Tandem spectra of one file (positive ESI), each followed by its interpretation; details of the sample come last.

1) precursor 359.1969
#1 [315.1428,31]
#2 [314.1394,82] "C18H20NO4+"
#3 [309.1087,3]
#4 [300.9886,3]
#5 [282.8960,3]
#6 [256.2288,12]
#7 [178.0580,15]
#8 [177.0551,100] "C10H9O3+"
#9 [155.1091,3]
#10 [145.0288,32] "C9H5O2+"
#11 [139.0754,3]
#12 [137.0602,7] "C8H9O2+"
#13 [121.0653,53] "C8H9O+"
#14 [120.0661,5] "C4H10NO3+"
#15 [107.0500,5] "C7H7O+"
#16 [99.0447,3]
#17 [93.0707,3]
#18 [74.0608,5] "C3H8NO+"
Which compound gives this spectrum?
Likely formula C20H23NO4 ([M+NH4]+, ion C20H27N2O4+). This scan alone may not settle the call. Estimated probability 0.79. It comes off at 11.7 min.

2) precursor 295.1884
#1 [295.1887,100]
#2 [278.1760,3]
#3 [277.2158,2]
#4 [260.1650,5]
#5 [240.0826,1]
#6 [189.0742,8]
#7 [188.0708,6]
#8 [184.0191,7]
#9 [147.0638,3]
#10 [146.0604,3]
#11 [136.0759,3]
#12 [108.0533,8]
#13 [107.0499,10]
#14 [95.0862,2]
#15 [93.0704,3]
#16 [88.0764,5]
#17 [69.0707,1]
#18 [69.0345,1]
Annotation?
By mass alone: 95.0862 C7H11+, 93.0704 C7H9+, 88.0764 C4H10NO+, 69.0707 C5H9+. It comes off at 11.7 min.

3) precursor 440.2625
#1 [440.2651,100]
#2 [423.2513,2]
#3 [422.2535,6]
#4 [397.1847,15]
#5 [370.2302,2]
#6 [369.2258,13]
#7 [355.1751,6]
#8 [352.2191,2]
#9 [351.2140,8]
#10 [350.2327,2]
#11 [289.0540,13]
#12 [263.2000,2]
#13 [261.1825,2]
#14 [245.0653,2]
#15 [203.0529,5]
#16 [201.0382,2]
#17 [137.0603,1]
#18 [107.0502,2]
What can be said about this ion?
Losses from the precursor: H2O to 422.2535. By mass alone: 107.0502 C7H7O+. It comes off at 11.7 min.

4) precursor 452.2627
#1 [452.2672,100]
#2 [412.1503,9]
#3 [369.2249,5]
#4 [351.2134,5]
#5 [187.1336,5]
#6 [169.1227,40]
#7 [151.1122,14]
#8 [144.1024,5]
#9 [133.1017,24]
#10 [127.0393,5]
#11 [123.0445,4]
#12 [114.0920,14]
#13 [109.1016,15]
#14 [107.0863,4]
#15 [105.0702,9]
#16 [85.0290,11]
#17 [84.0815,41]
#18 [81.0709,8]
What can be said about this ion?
By mass alone: 151.1122 C10H15O+, 144.1024 C7H14NO2+, 133.1017 C10H13+, 127.0393 C6H7O3+, 123.0445 C7H7O2+, 114.0920 C6H12NO+, 109.1016 C8H13+, 107.0863 C8H11+, 105.0702 C8H9+, 85.0290 C4H5O2+, 84.0815 C5H10N+. Candidate ion formulas, none certain: C22H39NNaO7+, score 0.36. It comes off at 11.8 min.

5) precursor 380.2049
#1 [380.2073,57] "precursor"
#2 [362.2349,12]
#3 [275.2020,7]
#4 [257.1174,14]
#5 [239.1075,12] "C16H15O2+"
#6 [227.1073,17] "C15H15O2+"
#7 [201.0916,7] "C13H13O2+"
#8 [189.0918,16] "C12H13O2+"
#9 [175.0760,83] "C11H11O2+"
#10 [173.0816,24] "C8H13O4+"
#11 [137.0602,100] "C8H9O2+"
#12 [135.0446,7] "C8H7O2+"
#13 [107.0495,14] "C7H7O+"
#14 [106.0504,20] "C3H8NO3+"
#15 [105.0186,7] "C3H5O4+"
#16 [95.0862,7] "C7H11+"
#17 [93.0704,13] "C7H9+"
#18 [60.0452,17] "C2H6NO+"
What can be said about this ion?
Likely formula C18H31NO6 ([M+Na]+, ion C18H31NNaO6+). Another ion of the same compound would help confirm this. Estimated probability 0.72. It comes off at 11.8 min.

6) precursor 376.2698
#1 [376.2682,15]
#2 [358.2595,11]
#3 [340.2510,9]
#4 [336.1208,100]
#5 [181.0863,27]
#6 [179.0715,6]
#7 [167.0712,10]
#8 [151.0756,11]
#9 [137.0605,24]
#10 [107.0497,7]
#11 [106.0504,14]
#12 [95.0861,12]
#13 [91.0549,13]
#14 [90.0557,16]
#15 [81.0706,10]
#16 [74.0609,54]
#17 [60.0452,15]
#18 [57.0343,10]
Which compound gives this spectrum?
Losses from the precursor: H2O to 358.2595. By mass alone: 167.0712 C9H11O3+, 137.0605 C8H9O2+, 107.0497 C7H7O+, 106.0504 C3H8NO3+, 95.0861 C7H11+, 91.0549 C7H7+, 90.0557 C3H8NO2+, 81.0706 C6H9+, 74.0609 C3H8NO+, 60.0452 C2H6NO+, 57.0343 C3H5O+. It comes off at 11.8 min.

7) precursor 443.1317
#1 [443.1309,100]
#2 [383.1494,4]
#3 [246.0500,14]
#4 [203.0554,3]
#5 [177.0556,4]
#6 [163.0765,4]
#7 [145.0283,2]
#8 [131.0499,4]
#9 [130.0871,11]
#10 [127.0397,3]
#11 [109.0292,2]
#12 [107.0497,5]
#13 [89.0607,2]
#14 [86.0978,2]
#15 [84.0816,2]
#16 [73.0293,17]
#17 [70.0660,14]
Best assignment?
By mass alone: 130.0871 C6H12NO2+, 127.0397 C6H7O3+, 109.0292 C6H5O2+, 107.0497 C7H7O+, 84.0816 C5H10N+. It comes off at 11.8 min.

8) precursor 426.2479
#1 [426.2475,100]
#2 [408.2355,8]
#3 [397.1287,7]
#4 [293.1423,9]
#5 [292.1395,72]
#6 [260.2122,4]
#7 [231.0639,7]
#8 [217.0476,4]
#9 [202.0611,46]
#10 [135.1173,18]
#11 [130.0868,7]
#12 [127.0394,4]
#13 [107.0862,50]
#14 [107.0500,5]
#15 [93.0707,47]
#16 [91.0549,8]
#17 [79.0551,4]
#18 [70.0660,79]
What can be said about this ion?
By mass alone: 135.1173 C10H15+, 130.0868 C6H12NO2+, 127.0394 C6H7O3+, 107.0862 C8H11+, 107.0500 C7H7O+, 93.0707 C7H9+, 91.0549 C7H7+, 79.0551 C6H7+, 70.0660 C4H8N+. It comes off at 11.8 min.

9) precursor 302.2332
#1 [271.0978,60]
#2 [267.1963,53] "C16H27O3+"
#3 [259.1081,48]
#4 [257.1738,38]
#5 [239.1650,62] "C14H23O3+"
#6 [239.0704,54]
#7 [221.1543,48] "C14H21O2+"
#8 [211.0762,86]
#9 [193.0655,32]
#10 [183.0808,40]
#11 [156.0813,72]
#12 [133.1019,46] "C10H13+"
#13 [119.0864,38] "C9H11+"
#14 [109.1019,69] "C8H13+"
#15 [95.0863,100] "C7H11+"
#16 [93.0707,47] "C7H9+"
#17 [81.0707,82] "C6H9+"
#18 [67.0551,71] "C5H7+"
Identity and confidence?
Ion formula probably C16H32NO4+. Estimated probability 0.59. It comes off at 11.8 min.

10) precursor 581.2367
#1 [581.2383,100] "precursor"
#2 [469.2672,1]
#3 [425.2378,1]
#4 [385.1615,1]
#5 [384.1555,3] "C20H25NaO6+•"
#6 [369.1337,2] "C19H22NaO6+"
#7 [312.1553,1]
#8 [204.1833,1]
#9 [203.1805,1]
#10 [175.0376,1]
#11 [160.0456,1]
#12 [159.0422,19] "C8H8NaO2+"
#13 [151.0399,1]
#14 [147.1176,1]
#15 [137.0602,1]
#16 [111.0423,2] "C4H8NaO2+"
#17 [105.0705,1]
#18 [93.0706,1]
Annotation?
Tentatively COc1cc(CC(CO)C(CO)Cc2ccc(OC(CO)C(O)c3ccc(O)c(OC)c3)c(OC)c2)ccc1O (C30H38O10, [M+Na]+). Estimated probability 0.51. It comes off at 11.8 min.
Structure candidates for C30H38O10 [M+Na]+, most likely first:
- COc1cc(CC(CO)C(CO)Cc2ccc(OC(CO)C(O)c3ccc(O)c(OC)c3)c(OC)c2)ccc1O 0.51
- not listed 0.49

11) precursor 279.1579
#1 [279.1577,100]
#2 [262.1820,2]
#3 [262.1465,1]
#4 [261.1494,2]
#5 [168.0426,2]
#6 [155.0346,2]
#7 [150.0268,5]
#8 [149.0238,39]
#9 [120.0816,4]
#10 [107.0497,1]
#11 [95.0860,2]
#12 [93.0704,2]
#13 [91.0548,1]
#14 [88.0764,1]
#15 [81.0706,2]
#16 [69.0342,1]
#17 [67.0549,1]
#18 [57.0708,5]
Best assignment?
Likely formula C14H24O4 ([M+Na]+, ion C14H24NaO4+). It comes off at 11.8 min.

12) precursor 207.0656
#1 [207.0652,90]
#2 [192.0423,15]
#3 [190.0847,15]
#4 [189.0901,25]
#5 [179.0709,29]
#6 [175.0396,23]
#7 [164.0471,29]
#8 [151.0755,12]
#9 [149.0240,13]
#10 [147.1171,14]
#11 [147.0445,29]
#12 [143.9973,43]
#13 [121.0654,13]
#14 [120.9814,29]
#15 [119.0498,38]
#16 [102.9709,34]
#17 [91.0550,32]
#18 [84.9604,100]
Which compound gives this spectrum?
The ion is C11H11O4+. It comes off at 11.8 min.

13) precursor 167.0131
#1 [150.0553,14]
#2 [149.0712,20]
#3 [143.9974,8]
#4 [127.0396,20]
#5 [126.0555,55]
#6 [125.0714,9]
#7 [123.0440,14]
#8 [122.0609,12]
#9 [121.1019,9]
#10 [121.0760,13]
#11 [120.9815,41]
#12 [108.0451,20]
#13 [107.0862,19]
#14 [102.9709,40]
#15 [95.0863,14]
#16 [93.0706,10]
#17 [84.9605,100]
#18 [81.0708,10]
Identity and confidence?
No confident match or formula. It comes off at 11.8 min.

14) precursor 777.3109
#1 [777.3113,100] "precursor"
#2 [719.2449,1]
#3 [581.2363,2]
#4 [565.2059,2]
#5 [428.1815,3]
#6 [427.1752,1]
#7 [411.1818,1]
#8 [398.1667,4]
#9 [397.1645,12] "C21H26NaO6+"
#10 [384.1560,2]
#11 [356.1266,4]
#12 [351.0861,1]
#13 [213.0915,5] "C14H13O2+"
#14 [175.0371,16] "C8H8NaO3+"
#15 [167.0701,1]
#16 [160.0463,2]
#17 [159.0422,33] "C8H8NaO2+"
#18 [107.0498,59] "C7H7O+"
Annotation?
Ion formula probably C40H50NaO14+. Estimated probability 0.59. It comes off at 11.8 min.
Structure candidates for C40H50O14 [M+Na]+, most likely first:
- COc1cc(C(O)C(CO)Oc2ccc(CC(CO)C(CO)Cc3ccc(OC(CO)C(O)c4ccc(O)c(OC)c4)c(OC)c3)cc2OC)ccc1O 0.06
- COc1cc(CC(CO)C(CO)Cc2ccc(OC(CO)C(O)c3ccc(OC(CO)C(O)c4ccc(O)c(OC)c4)c(OC)c3)c(OC)c2)ccc1O (in silico) 0.05
- COc1cc(CC(O)(CO)C(CO)Cc2ccc(O)c(OCOc3ccc(CC(CO)C(O)(CO)Cc4ccc(O)c(OC)c4)cc3OC)c2)ccc1O 0.04
- not listed 0.85

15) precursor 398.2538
#1 [398.2537,75] "precursor"
#2 [380.2435,29]
#3 [362.2329,16]
#4 [219.1751,100] "C15H23O+"
#5 [163.1122,14] "C11H15O+"
#6 [137.0601,29] "C8H9O2+"
#7 [133.1019,18] "C10H13+"
#8 [123.0807,13] "C8H11O+"
#9 [121.1016,14] "C9H13+"
#10 [119.0859,12] "C9H11+"
#11 [107.0862,16] "C8H11+"
#12 [106.0506,40] "C3H8NO3+"
#13 [105.0707,17] "C8H9+"
#14 [95.0863,19] "C7H11+"
#15 [93.0704,14] "C7H9+"
#16 [90.0558,24] "C3H8NO2+"
#17 [81.0708,20] "C6H9+"
#18 [60.0454,19] "C2H6NO+"
Which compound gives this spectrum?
Ion formula probably C21H36NO6+. This scan alone may not settle the call. Estimated probability 0.82. It comes off at 11.8 min.

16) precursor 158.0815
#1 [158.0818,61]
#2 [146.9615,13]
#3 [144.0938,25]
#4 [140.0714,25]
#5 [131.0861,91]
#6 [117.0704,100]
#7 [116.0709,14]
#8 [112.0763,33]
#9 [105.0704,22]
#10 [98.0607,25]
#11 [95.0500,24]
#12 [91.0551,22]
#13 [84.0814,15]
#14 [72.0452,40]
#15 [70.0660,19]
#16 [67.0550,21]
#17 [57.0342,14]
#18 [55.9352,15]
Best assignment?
Likely formula C7H11NO3 ([M+H]+, ion C7H12NO3+). It comes off at 11.8 min.

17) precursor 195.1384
#1 [195.1389,35] "precursor"
#2 [178.0868,64]
#3 [177.1270,34]
#4 [177.0546,48]
#5 [168.1024,31]
#6 [150.0917,31]
#7 [135.1174,100] "C10H15+"
#8 [131.9748,33]
#9 [111.0449,32] "C6H7O2+"
#10 [107.0863,45] "C8H11+"
#11 [107.0499,52] "C7H7O+"
#12 [95.0864,43] "C7H11+"
#13 [95.0499,41] "C6H7O+"
#14 [93.0708,73] "C7H9+"
#15 [89.0604,63]
#16 [81.0707,74] "C6H9+"
#17 [79.0551,37] "C6H7+"
#18 [67.0552,39] "C5H7+"
Best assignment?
Likely formula C12H18O2 ([M+H]+, ion C12H19O2+). Estimated probability 0.84. It comes off at 11.8 min.

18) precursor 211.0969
#1 [194.0820,45]
#2 [193.1595,22]
#3 [175.1485,28]
#4 [167.1070,24] "C10H15O2+"
#5 [149.0602,100] "C9H9O2+"
#6 [135.1173,48]
#7 [133.1017,22] "C10H13+"
#8 [119.0862,19] "C9H11+"
#9 [111.0445,22] "C6H7O2+"
#10 [109.1018,60] "C8H13+"
#11 [107.0862,31] "C8H11+"
#12 [105.0342,93] "C7H5O+"
#13 [98.0609,30]
#14 [95.0863,37] "C7H11+"
#15 [93.0707,18] "C7H9+"
#16 [91.0549,31] "C7H7+"
#17 [83.0500,22] "C5H7O+"
#18 [81.0706,23] "C6H9+"
What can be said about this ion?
Tentatively 2-(2-Hydroxyethoxy)ethyl benzoate, O=C(OCCOCCO)c1ccccc1 (C11H14O4, [M+H]+). Class: Benzene and substituted derivatives. Estimated probability 0.62. It comes off at 11.8 min.
Structure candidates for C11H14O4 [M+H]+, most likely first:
- 2-(2-Hydroxyethoxy)ethyl benzoate, O=C(OCCOCCO)c1ccccc1 0.62
- not listed 0.38

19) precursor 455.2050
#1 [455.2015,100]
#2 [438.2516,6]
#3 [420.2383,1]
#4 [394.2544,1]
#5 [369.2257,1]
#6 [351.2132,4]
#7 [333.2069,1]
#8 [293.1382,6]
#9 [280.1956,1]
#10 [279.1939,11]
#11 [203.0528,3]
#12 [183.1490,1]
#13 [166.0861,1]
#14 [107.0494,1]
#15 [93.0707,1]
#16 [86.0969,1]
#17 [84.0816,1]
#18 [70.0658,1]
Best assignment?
By mass alone: 107.0494 C7H7O+, 93.0707 C7H9+, 86.0969 C5H12N+, 84.0816 C5H10N+, 70.0658 C4H8N+. It comes off at 11.8 min.

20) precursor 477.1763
#1 [447.1657,23]
#2 [374.1327,21]
#3 [373.1292,100] "C20H21O7+"
#4 [367.1184,15]
#5 [355.1185,48] "C20H19O6+"
#6 [341.1015,11]
#7 [340.0935,12]
#8 [323.0910,12]
#9 [263.0703,15]
#10 [231.0650,14]
#11 [219.0649,27]
#12 [204.0419,12] "C11H8O4+•"
#13 [201.0553,34] "C12H9O3+"
#14 [173.0602,13] "C11H9O2+"
#15 [167.0708,87] "C9H11O3+"
#16 [155.0706,27] "C8H11O3+"
#17 [140.0474,17] "C7H8O3+•"
#18 [123.0443,14] "C7H7O2+"
What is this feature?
Likely formula C24H28O10 ([M+H]+, ion C24H29O10+). Estimated probability 0.82. It comes off at 11.8 min.
Structure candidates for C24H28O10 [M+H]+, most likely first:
- COc1cc(C2Oc3c(OC)cc(C=CC(=O)O)cc3C2CO)cc(OC)c1OC(CO)CO (in silico) 0.13
- not listed 0.87

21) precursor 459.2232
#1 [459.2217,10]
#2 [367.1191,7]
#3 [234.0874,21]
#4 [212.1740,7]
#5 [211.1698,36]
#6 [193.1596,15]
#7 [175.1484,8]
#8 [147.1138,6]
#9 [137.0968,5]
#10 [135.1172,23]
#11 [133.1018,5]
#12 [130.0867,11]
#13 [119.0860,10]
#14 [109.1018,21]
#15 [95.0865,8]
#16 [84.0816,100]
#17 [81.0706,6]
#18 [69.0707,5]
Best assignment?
Losses from the precursor: C12H20O10 to 135.1172. By mass alone: 147.1138 C6H15N2O2+, 135.1172 C10H15+, 130.0867 C6H12NO2+, 119.0860 C9H11+, 109.1018 C8H13+, 95.0865 C7H11+, 84.0816 C5H10N+, 81.0706 C6H9+, 69.0707 C5H9+. It comes off at 11.8 min.

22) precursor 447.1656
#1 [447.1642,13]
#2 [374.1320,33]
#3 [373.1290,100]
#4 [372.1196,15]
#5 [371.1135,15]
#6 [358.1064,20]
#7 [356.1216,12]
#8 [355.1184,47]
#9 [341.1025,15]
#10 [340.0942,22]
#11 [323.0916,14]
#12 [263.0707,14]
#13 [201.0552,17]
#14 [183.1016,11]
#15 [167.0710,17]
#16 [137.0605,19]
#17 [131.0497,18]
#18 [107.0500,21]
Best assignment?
Likely formula C23H26O9 ([M+H]+, ion C23H27O9+). It comes off at 11.8 min.

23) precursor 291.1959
#1 [291.1958,100] "precursor"
#2 [273.1851,29]
#3 [149.0964,13] "C10H13O+"
#4 [145.1020,11] "C11H13+"
#5 [135.0808,12] "C9H11O+"
#6 [131.0858,13] "C10H11+"
#7 [119.0861,14] "C9H11+"
#8 [117.0701,9] "C9H9+"
#9 [109.0656,15] "C7H9O+"
#10 [107.0864,14] "C8H11+"
#11 [107.0498,12] "C7H7O+"
#12 [105.0703,16] "C8H9+"
#13 [95.0862,16] "C7H11+"
#14 [93.0707,20] "C7H9+"
#15 [91.0551,12] "C7H7+"
#16 [81.0706,20] "C6H9+"
#17 [79.0550,18] "C6H7+"
#18 [67.0551,13] "C5H7+"
Best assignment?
The ion is C18H27O3+. Estimated probability 1.00. It comes off at 11.9 min.

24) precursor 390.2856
#1 [327.2155,1]
#2 [309.2072,3]
#3 [291.1967,1]
#4 [167.0702,3]
#5 [167.0344,14] "C8H7O4+"
#6 [149.0238,100] "C8H5O3+"
#7 [137.0601,3]
#8 [133.1016,3]
#9 [121.0290,1]
#10 [119.0863,1]
#11 [107.0862,2]
#12 [105.0705,1]
#13 [95.0860,1]
#14 [81.0708,2]
#15 [71.0864,16] "C5H11+"
#16 [70.0658,4]
#17 [67.0550,1]
#18 [57.0708,8] "C4H9+"
Identity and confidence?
Ion formula probably C20H40NO6+. This spectrum alone may not be enough to confirm it. Estimated probability 0.78. It comes off at 11.9 min.

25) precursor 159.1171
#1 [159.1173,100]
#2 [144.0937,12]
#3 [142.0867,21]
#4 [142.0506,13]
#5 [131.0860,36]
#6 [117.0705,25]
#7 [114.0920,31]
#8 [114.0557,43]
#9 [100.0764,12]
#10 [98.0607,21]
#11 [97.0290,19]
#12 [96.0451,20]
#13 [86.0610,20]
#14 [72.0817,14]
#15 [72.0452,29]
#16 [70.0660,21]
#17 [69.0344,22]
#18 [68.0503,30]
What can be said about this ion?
Losses from the precursor: C2H4 to 131.0860, C3H6 to 117.0705. By mass alone: 131.0860 C10H11+, 117.0705 C9H9+. It comes off at 11.9 min.

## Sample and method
Organism or sample type: Cyrtopodium glutiniferum
MS platform: Q Exactive Plus
Preparation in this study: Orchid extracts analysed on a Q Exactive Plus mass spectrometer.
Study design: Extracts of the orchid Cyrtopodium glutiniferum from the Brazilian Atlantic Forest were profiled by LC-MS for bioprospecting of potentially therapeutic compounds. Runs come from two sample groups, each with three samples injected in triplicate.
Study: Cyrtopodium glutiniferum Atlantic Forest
